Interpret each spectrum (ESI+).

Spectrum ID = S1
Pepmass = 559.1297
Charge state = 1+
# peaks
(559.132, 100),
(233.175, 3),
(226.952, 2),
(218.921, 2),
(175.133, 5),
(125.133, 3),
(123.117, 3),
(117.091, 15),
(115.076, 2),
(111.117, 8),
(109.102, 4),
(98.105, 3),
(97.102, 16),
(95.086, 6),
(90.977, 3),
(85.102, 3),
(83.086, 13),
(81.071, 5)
Tentative formulas, best first: C23H27O16+ (75% of fragment height). If C23H27O16+: fragments: 175.133 C9H19O3+, 125.133 C9H17+, 123.117 C9H15+, 117.091 C6H13O2+, 115.076 C6H11O2+, 111.117 C8H15+, 109.102 C8H13+, 97.102 C7H13+, 95.086 C7H11+, 85.102 C6H13+, 83.086 C6H11+, 81.071 C6H9+. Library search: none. Retention 626 s.

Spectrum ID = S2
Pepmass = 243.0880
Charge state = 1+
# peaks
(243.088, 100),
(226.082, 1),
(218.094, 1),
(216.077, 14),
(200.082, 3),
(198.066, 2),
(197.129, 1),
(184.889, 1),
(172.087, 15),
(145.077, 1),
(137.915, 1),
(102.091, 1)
[M+H]+ of C12H10N4O2, probably lumichrome, Cc1cc2nc3[nH]c(=O)[nH]c(=O)c3nc2cc1C. Class: Pteridines and derivatives. Retention 602 s.
Structure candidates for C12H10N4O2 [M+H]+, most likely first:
  lumichrome, Cc1cc2nc3[nH]c(=O)[nH]c(=O)c3nc2cc1C, p=0.77
  not listed, p=0.23
Peak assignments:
  243.088 = precursor
  216.077 = C11H10N3O2+ (loss of HCN)
  200.082 = C11H10N3O+ (loss of HNCO)
  198.066 = C11H8N3O+ (loss of CH3NO)
  172.087 = C10H10N3+ (loss of C2HNO2)
  145.077 = C9H9N2+ (loss of C3H2N2O2)

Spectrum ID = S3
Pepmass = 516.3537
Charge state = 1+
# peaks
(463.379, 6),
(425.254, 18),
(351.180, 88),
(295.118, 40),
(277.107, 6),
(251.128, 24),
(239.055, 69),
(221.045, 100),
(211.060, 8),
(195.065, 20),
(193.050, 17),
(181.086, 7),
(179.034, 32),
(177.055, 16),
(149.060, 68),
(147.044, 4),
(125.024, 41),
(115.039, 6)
Tentative composition C27H50NO8+. Retention 630 s.
Peak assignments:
  277.107 = C15H17O5+
  251.128 = C14H19O4+
  239.055 = C11H11O6+
  221.045 = C11H9O5+
  211.060 = C10H11O5+
  195.065 = C10H11O4+
  193.050 = C10H9O4+
  181.086 = C10H13O3+
  179.034 = C9H7O4+
  177.055 = C10H9O3+
  149.060 = C9H9O2+
  147.044 = C9H7O2+
  125.024 = C6H5O3+
  115.039 = C5H7O3+

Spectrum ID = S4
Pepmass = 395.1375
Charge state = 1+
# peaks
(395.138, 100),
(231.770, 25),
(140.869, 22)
The ion is C20H24KN2O4+. Another ion of the same compound would help confirm this. Retention 541 s.

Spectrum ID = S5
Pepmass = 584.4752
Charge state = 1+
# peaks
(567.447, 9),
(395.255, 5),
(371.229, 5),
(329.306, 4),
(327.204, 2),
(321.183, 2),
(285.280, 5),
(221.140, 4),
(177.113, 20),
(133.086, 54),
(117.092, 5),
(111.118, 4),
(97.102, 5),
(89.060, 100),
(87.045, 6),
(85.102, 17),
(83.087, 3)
Tentatively CCCCCCCCCCCCCCOCCOCCOCCOCCOCCOCCOCCOCCO or a related isomer (C30H62O9, [M+NH4]+). Class: Organooxygen compounds. Retention 617 s.
Structure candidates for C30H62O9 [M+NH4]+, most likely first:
  CCCCCCCCCCCCCCOCCOCCOCCOCCOCCOCCOCCOCCO, p=0.65
  not listed, p=0.35
Peak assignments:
  567.447 = C30H63O9+ (loss of NH3)
  371.229 = C16H35O9+
  285.280 = C18H37O2+
  177.113 = C8H17O4+
  133.086 = C6H13O3+
  117.092 = C6H13O2+
  97.102 = C7H13+
  89.060 = C4H9O2+
  87.045 = C4H7O2+
  85.102 = C6H13+

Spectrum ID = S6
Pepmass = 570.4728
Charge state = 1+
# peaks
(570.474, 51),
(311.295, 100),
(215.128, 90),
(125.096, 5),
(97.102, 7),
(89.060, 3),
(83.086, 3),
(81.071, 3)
Tentative formulas, best first: C33H64NO6+ (97% of fragment height). If C33H64NO6+: main product ions: 311.295 C20H39O2+, 215.128 C11H19O4+, 125.096 C8H13O+, 97.102 C7H13+. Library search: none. Retention 614 s.

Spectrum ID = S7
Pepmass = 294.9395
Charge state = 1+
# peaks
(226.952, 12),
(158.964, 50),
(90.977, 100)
Reads as inorganic or metal-containing ion. Retention 352 s.

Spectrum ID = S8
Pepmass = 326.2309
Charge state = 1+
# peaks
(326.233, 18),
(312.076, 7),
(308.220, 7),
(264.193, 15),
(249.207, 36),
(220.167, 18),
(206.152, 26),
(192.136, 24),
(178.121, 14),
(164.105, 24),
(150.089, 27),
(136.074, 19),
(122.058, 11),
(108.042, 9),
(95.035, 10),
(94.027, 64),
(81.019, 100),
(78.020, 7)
Tentative composition C16H33NNaO4+. Retention 479 s.
Peak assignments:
  326.233 = precursor
  308.220 = C16H31NNaO3+ (loss of H2O)
  264.193 = C14H27NNaO2+ (loss of C2H6O2)
  249.207 = C13H29O4+ (loss of C3H4NNa)
  220.167 = C12H23NNaO+
  206.152 = C11H21NNaO+
  192.136 = C10H19NNaO+
  178.121 = C9H17NNaO+
  164.105 = C8H15NNaO+
  150.089 = C7H13NNaO+
  136.074 = C6H11NNaO+
  122.058 = C5H9NNaO+
  108.042 = C4H7NNaO+
  95.035 = C2H7O4+
  94.027 = C3H5NNaO+
  81.019 = CH5O4+

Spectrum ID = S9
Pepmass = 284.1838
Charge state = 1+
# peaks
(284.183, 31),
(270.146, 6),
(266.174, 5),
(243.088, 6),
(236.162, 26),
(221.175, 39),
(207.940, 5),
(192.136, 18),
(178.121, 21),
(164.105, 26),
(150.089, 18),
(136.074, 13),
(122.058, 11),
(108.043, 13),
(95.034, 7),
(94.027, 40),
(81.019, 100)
Tentative composition C13H27NNaO4+. Another ion of the same compound would help confirm this. Retention 350 s.
Peak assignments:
  284.183 = precursor
  266.174 = C13H25NNaO3+ (loss of H2O)
  236.162 = C12H23NNaO2+ (loss of CH4O2)
  221.175 = C11H25O4+ (loss of C2H2NNa)
  192.136 = C10H19NNaO+ (loss of C3H8O3)
  178.121 = C9H17NNaO+
  164.105 = C8H15NNaO+
  150.089 = C7H13NNaO+
  136.074 = C6H11NNaO+
  122.058 = C5H9NNaO+
  108.043 = C4H7NNaO+
  95.034 = C2H7O4+
  94.027 = C3H5NNaO+
  81.019 = CH5O4+

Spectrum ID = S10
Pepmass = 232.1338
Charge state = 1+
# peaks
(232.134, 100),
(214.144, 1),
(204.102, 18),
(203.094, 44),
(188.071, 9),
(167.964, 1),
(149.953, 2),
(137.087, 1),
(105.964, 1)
[M+H]+ of C14H17NO2, probably 7-Diethylamino-4-methylcoumarin, CCN(CC)c1ccc2c(C)cc(=O)oc2c1. Retention 467 s.
Structure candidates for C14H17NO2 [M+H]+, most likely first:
  7-Diethylamino-4-methylcoumarin, CCN(CC)c1ccc2c(C)cc(=O)oc2c1, p=0.86
  not listed, p=0.14
Peak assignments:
  232.134 = precursor
  204.102 = C12H14NO2+ (loss of C2H4)
  203.094 = C12H13NO2+•
  188.071 = C11H10NO2+ (loss of C3H8)

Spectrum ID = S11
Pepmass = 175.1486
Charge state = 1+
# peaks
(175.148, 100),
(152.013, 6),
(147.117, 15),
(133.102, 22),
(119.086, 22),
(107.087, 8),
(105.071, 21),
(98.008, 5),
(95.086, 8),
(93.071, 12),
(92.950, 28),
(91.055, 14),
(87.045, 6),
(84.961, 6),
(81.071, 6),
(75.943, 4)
The ion is C13H19+. Retention 409 s.
Structure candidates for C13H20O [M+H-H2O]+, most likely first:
  2,5,5-trimethyl-1,3,6,7-tetrahydronaphthalen-2-ol, CC1(O)CC=C2C(=CCCC2(C)C)C1, p=0.12
  CC1=CC2=CC(O)CC(C)(C)C2CC1 (in silico), p=0.03
  not listed, p=0.85
Peak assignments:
  175.148 = precursor
  147.117 = C11H15+ (loss of C2H4)
  133.102 = C10H13+ (loss of C3H6)
  119.086 = C9H11+ (loss of C4H8)
  107.087 = C8H11+ (loss of C5H8)
  105.071 = C8H9+ (loss of C5H10)
  95.086 = C7H11+ (loss of C6H8)
  93.071 = C7H9+ (loss of C6H10)
  91.055 = C7H7+ (loss of C6H12)
  81.071 = C6H9+ (loss of C7H10)

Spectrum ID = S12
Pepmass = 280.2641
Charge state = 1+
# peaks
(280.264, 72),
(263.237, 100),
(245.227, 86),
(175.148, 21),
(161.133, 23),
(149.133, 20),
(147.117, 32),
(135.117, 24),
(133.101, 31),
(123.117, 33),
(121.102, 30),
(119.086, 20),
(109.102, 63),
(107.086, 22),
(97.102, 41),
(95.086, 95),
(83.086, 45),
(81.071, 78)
A weak lead: FA 18:2 amide, C18H33NO, [M+H]+. Retention 598 s.
Peak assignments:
  280.264 = precursor
  263.237 = C18H31O+ (loss of NH3)
  245.227 = C18H29+ (loss of H2O + NH3)
  149.133 = C11H17+
  147.117 = C11H15+
  135.117 = C10H15+
  133.101 = C10H13+
  123.117 = C9H15+
  121.102 = C9H13+
  119.086 = C9H11+
  109.102 = C8H13+
  107.086 = C8H11+
  97.102 = C7H13+
  95.086 = C7H11+
  83.086 = C6H11+
  81.071 = C6H9+

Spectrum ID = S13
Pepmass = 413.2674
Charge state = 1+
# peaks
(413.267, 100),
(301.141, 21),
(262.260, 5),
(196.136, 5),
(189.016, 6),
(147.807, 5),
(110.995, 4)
Tentatively Dioctyl Phthalate, CCCCCCCCOC(=O)c1ccccc1C(=O)OCCCCCCCC or a related isomer (C24H38O4, [M+Na]+). Class: Benzene and substituted derivatives. Retention 328 s.
Structure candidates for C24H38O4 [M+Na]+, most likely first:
  Dioctyl Phthalate, CCCCCCCCOC(=O)c1ccccc1C(=O)OCCCCCCCC, p=0.55
  Diisooctyl phthalate, CC(C)CCCCCOC(=O)c1ccccc1C(=O)OCCCCCC(C)C, p=0.10
  CCCCCCC(C)OC(=O)c1ccccc1C(=O)OC(C)CCCCCC, p=0.04
  not listed, p=0.31
Peak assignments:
  413.267 = precursor
  301.141 = C16H22NaO4+
  189.016 = C8H6NaO4+

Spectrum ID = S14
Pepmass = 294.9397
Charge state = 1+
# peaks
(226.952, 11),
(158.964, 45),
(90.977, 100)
Reads as inorganic or metal-containing ion. Retention 243 s.

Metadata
Sample origin: Mus musculus
Mass spectrometer: Q Exactive
Study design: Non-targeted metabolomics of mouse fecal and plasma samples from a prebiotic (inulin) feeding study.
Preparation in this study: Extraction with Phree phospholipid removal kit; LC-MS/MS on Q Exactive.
Treatment: inulin prebiotic
Material: plasma
Extract: Phree phospholipid removal kit
Title: Plasma and Fecal Samples
MassIVE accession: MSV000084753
